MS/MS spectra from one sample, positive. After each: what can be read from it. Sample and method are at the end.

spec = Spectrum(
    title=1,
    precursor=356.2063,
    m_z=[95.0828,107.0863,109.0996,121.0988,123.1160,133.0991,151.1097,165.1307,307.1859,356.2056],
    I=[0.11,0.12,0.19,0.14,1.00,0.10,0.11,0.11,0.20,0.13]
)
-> Composition C18H30NO6+; not identified further. A better scan would help confirm this. Elutes at 3.0 min.

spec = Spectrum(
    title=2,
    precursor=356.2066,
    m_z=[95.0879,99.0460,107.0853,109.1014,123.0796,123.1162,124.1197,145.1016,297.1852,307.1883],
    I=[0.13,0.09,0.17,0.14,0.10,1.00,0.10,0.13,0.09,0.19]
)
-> Tentative composition C18H30NO6+. (p = 0.79). Elutes at 3.0 min.
Peak formulas, by exact mass: 107.0853 C8H11+; 109.1014 C8H13+; 123.0796 C8H11O+; 145.1016 C11H13+

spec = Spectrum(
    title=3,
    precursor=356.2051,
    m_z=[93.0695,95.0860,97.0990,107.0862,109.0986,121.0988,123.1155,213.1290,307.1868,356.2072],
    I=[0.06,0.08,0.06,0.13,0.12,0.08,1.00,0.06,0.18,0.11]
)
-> Composition C18H30NO6+; not identified further. A better scan would help confirm this. (p = 0.91). Elutes at 3.1 min.
Peak formulas, by exact mass: 93.0695 C7H9+; 95.0860 C7H11+; 356.2072 precursor

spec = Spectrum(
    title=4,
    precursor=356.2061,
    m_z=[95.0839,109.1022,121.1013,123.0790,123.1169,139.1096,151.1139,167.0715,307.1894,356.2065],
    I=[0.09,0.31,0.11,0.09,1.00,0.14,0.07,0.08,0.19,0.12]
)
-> Composition C18H30NO6+; not identified further. A better scan would help confirm this. (p = 0.91). Elutes at 3.1 min.

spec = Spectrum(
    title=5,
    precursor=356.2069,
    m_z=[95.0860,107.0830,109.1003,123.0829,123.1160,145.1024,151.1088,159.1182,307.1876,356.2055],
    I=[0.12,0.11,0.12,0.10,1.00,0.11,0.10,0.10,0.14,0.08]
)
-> Composition C18H30NO6+; not identified further. A better scan would help confirm this. (p = 0.91). Elutes at 3.1 min.
Peak formulas, by exact mass: 95.0860 C7H11+; 109.1003 C8H13+; 356.2055 precursor

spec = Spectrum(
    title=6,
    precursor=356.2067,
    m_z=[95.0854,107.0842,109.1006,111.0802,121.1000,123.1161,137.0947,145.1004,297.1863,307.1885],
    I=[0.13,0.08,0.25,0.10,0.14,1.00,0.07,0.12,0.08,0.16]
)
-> Tentative composition C18H30NO6+. (p = 0.79). Elutes at 3.1 min.
Peak formulas, by exact mass: 95.0854 C7H11+; 107.0842 C8H11+; 109.1006 C8H13+; 111.0802 C7H11O+; 137.0947 C9H13O+; 145.1004 C11H13+

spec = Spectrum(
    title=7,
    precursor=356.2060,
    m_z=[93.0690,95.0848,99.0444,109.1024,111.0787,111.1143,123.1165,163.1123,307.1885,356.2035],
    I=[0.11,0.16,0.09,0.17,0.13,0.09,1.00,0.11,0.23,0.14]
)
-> C18H30NO6+; most likely C18H26O6 as [M+NH4]+. No structure assigned. (p = 0.70). Elutes at 3.1 min.
Peak formulas, by exact mass: 93.0690 C7H9+; 95.0848 C7H11+; 99.0444 C5H7O2+; 356.2035 precursor

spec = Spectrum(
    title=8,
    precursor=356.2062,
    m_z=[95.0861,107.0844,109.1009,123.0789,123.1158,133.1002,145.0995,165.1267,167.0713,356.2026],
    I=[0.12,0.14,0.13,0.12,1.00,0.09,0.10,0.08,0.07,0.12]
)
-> Tentative composition C18H30NO6+. (p = 0.79). Elutes at 3.1 min.
Peak formulas, by exact mass: 95.0861 C7H11+; 107.0844 C8H11+; 109.1009 C8H13+; 165.1267 C11H17O+; 356.2026 precursor

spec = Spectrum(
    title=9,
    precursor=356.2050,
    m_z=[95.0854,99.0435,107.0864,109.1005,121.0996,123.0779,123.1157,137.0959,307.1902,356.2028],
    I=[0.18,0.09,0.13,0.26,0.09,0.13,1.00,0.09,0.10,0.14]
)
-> Tentative composition C18H30NO6+. (p = 0.79). Elutes at 3.1 min.
Peak formulas, by exact mass: 95.0854 C7H11+; 99.0435 C5H7O2+; 109.1005 C8H13+; 137.0959 C9H13O+; 356.2028 precursor

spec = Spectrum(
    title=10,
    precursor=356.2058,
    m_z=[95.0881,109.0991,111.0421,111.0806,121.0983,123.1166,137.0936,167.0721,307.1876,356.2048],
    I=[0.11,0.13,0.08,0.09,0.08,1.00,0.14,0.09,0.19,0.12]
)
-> Tentative composition C18H30NO6+. (p = 0.83). Elutes at 3.1 min.
Peak formulas, by exact mass: 111.0806 C7H11O+; 356.2048 precursor

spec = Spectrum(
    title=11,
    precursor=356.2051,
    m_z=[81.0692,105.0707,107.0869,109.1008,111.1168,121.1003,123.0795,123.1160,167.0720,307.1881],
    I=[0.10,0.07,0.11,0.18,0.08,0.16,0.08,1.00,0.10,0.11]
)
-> Tentative composition C18H30NO6+. (p = 0.79). Elutes at 3.1 min.
Peak formulas, by exact mass: 81.0692 C6H9+; 109.1008 C8H13+; 111.1168 C8H15+; 123.0795 C8H11O+; 167.0720 C12H9N+•

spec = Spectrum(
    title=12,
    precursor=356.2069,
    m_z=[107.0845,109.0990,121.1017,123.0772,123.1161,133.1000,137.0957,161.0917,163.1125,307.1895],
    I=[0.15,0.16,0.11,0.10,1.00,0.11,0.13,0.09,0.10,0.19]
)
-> Composition C18H30NO6+; not identified further. A better scan would help confirm this. (p = 0.91). Elutes at 3.1 min.
Peak formulas, by exact mass: 107.0845 C8H11+; 137.0957 C9H13O+

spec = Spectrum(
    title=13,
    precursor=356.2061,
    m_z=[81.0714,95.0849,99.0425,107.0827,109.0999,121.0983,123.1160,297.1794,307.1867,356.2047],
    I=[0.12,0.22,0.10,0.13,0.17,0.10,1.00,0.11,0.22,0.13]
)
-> Tentative composition C18H30NO6+. (p = 0.58). Elutes at 3.1 min.
Peak formulas, by exact mass: 95.0849 C7H11+; 109.0999 C8H13+; 356.2047 precursor

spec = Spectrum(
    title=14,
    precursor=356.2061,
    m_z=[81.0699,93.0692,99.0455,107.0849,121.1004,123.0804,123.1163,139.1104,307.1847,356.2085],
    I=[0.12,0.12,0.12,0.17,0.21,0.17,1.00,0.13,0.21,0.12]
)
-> C18H30NO6+; most likely C18H26O6 as [M+NH4]+. No structure assigned. (p = 0.70). Elutes at 3.2 min.
Peak formulas, by exact mass: 81.0699 C6H9+; 93.0692 C7H9+; 107.0849 C8H11+; 123.0804 C8H11O+; 139.1104 C9H15O+; 356.2085 precursor

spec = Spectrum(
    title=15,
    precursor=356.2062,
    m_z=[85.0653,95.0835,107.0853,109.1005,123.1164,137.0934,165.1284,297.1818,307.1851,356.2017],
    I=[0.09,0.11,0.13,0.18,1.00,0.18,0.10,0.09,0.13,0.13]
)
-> Tentative composition C18H30NO6+. (p = 0.60). Elutes at 3.2 min.
Peak formulas, by exact mass: 85.0653 C5H9O+; 107.0853 C8H11+; 109.1005 C8H13+; 356.2017 precursor

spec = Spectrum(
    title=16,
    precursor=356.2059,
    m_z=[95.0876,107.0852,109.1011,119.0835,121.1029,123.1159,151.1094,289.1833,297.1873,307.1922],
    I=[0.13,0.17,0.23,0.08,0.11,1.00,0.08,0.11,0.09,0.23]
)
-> Composition C18H30NO6+; not identified further. A better scan would help confirm this. (p = 0.91). Elutes at 3.2 min.
Peak formulas, by exact mass: 107.0852 C8H11+; 109.1011 C8H13+

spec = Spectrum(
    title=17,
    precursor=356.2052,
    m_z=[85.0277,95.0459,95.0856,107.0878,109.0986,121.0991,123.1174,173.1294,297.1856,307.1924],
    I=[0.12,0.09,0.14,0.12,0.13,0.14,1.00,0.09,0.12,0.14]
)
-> Tentative composition C18H30NO6+. Elutes at 3.2 min.

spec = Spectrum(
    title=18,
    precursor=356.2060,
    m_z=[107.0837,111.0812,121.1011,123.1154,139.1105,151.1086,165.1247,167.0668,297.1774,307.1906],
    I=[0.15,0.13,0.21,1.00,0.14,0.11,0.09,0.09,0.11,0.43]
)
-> Tentative composition C18H30NO6+. (p = 0.83). Elutes at 3.2 min.
Peak formulas, by exact mass: 139.1105 C9H15O+

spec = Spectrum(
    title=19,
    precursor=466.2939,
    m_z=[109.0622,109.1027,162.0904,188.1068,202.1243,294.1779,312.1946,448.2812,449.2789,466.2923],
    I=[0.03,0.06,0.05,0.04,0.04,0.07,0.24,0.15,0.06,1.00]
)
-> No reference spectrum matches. No formula scored well. Elutes at 3.2 min.

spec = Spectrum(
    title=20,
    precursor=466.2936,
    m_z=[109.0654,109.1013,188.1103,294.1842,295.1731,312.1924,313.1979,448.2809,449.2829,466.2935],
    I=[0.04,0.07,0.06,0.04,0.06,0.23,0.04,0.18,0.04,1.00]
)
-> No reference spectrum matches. No formula scored well. Fragments with one fitting formula: 109.1013 C8H13+. Elutes at 3.2 min.

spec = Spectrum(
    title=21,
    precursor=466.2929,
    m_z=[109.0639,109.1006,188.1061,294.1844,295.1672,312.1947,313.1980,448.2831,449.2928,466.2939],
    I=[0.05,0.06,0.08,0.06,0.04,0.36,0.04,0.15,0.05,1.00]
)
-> Tentative composition C29H40NO4+. (p = 0.59). Elutes at 3.2 min.
Peak formulas, by exact mass: 109.0639 C7H9O+; 109.1006 C8H13+; 188.1061 C12H14NO+; 294.1844 C20H24NO+; 295.1672 C20H23O2+; 312.1947 C20H26NO2+; 448.2831 C29H38NO3+ (loss of H2O); 449.2928 C29H39NO3+•; 466.2939 precursor

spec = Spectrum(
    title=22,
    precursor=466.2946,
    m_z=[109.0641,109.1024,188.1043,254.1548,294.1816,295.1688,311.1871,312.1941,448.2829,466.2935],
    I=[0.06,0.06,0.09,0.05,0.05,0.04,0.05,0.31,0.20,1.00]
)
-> Tentative composition C29H40NO4+. (p = 0.59). Elutes at 3.2 min.
Peak formulas, by exact mass: 109.0641 C7H9O+; 294.1816 C17H26O4+•; 295.1688 C20H23O2+; 311.1871 C20H25NO2+•; 312.1941 C20H26NO2+; 448.2829 C29H38NO3+ (loss of H2O); 466.2935 precursor

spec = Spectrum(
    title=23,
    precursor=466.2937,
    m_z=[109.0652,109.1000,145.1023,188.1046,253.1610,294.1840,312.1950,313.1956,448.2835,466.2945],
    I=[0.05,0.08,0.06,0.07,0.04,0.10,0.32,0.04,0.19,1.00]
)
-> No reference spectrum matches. No formula scored well. Losses from the precursor: H2O to 448.2835. Fragments with one fitting formula: 109.0652 C7H9O+. Elutes at 3.2 min.

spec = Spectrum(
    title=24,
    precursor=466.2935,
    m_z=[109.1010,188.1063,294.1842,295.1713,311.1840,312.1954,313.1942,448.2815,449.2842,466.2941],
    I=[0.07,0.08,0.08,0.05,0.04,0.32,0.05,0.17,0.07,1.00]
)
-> Tentative composition C29H40NO4+. (p = 0.59). Elutes at 3.2 min.
Peak formulas, by exact mass: 109.1010 C8H13+; 188.1063 C12H14NO+; 294.1842 C20H24NO+; 312.1954 C20H26NO2+; 448.2815 C29H38NO3+ (loss of H2O); 466.2941 precursor

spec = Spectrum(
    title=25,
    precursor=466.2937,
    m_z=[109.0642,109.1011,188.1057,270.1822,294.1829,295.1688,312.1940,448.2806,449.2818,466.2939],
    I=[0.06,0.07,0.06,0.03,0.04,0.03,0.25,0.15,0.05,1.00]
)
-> Tentative composition C29H40NO4+. (p = 0.59). Elutes at 3.2 min.
Peak formulas, by exact mass: 109.0642 C7H9O+; 109.1011 C8H13+; 188.1057 C12H14NO+; 294.1829 C20H24NO+; 295.1688 C20H23O2+; 312.1940 C20H26NO2+; 466.2939 precursor

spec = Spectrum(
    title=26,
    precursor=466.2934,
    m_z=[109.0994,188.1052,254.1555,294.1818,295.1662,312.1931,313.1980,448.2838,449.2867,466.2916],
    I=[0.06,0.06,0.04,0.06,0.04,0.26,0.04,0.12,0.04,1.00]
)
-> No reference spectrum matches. No formula scored well. Losses from the precursor: H2O to 448.2838. Elutes at 3.3 min.

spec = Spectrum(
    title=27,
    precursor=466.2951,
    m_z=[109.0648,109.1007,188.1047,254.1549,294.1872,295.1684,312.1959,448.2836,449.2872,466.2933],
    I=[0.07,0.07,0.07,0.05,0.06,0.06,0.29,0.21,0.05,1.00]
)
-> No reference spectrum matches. No formula scored well. Losses from the precursor: H2O to 448.2836. Fragments with one fitting formula: 109.1007 C8H13+, 109.0648 C7H9O+. Elutes at 3.3 min.

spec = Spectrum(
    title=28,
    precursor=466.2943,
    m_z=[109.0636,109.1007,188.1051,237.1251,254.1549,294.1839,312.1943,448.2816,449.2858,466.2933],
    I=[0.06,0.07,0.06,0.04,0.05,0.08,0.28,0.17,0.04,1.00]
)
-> Tentative composition C29H40NO4+. (p = 0.59). Elutes at 3.3 min.
Peak formulas, by exact mass: 109.0636 C7H9O+; 109.1007 C8H13+; 294.1839 C20H24NO+; 312.1943 C20H26NO2+; 448.2816 C29H38NO3+ (loss of H2O); 466.2933 precursor

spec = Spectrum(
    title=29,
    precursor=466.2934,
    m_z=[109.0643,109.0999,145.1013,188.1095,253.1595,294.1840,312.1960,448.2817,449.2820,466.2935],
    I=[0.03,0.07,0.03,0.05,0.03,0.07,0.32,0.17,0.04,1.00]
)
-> Tentative composition C29H40NO4+. (p = 0.59). Elutes at 3.3 min.
Peak formulas, by exact mass: 109.0643 C7H9O+; 109.0999 C8H13+; 145.1013 C11H13+; 294.1840 C20H24NO+; 312.1960 C20H26NO2+; 448.2817 C29H38NO3+ (loss of H2O); 466.2935 precursor

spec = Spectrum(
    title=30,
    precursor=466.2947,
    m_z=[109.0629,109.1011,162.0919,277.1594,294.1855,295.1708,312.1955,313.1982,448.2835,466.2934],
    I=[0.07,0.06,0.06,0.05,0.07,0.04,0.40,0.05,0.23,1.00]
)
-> Tentative composition C29H40NO4+. (p = 0.59). Elutes at 3.3 min.
Peak formulas, by exact mass: 109.1011 C8H13+; 294.1855 C20H24NO+; 312.1955 C20H26NO2+; 448.2835 C29H38NO3+ (loss of H2O); 466.2934 precursor

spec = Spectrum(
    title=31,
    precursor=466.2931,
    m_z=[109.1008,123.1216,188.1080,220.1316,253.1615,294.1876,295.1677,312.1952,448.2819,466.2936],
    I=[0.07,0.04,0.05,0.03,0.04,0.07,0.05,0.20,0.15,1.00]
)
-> Tentative composition C29H40NO4+. (p = 0.59). Elutes at 3.3 min.
Peak formulas, by exact mass: 109.1008 C8H13+; 220.1316 C13H18NO2+; 295.1677 C20H23O2+; 312.1952 C20H26NO2+; 448.2819 C29H38NO3+ (loss of H2O); 466.2936 precursor

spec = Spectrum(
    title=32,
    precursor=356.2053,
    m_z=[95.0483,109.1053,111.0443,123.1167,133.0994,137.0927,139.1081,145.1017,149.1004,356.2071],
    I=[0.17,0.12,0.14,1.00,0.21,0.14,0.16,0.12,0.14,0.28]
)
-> Tentative composition C18H30NO6+. (p = 0.82). Elutes at 3.3 min.
Peak formulas, by exact mass: 95.0483 C6H7O+; 111.0443 C6H7O2+; 356.2071 precursor

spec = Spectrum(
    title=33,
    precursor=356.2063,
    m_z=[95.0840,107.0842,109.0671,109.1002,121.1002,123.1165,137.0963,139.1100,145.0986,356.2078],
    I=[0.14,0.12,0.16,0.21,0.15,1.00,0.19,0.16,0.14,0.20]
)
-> Tentative composition C18H30NO6+. (p = 0.63). Elutes at 3.3 min.
Peak formulas, by exact mass: 107.0842 C8H11+; 109.1002 C8H13+; 137.0963 C9H13O+; 356.2078 precursor

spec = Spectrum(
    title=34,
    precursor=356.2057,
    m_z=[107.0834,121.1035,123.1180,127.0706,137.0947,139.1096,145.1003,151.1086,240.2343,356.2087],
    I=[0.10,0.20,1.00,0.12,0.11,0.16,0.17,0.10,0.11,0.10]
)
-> Tentative composition C18H30NO6+. Elutes at 3.3 min.

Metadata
Source given for the study: eudicotyledons
MS platform: Maxis II q-TOF
Study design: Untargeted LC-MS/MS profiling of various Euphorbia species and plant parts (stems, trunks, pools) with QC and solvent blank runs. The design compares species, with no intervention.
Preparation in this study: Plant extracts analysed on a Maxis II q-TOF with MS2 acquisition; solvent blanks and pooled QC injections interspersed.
Study: Various plant parts
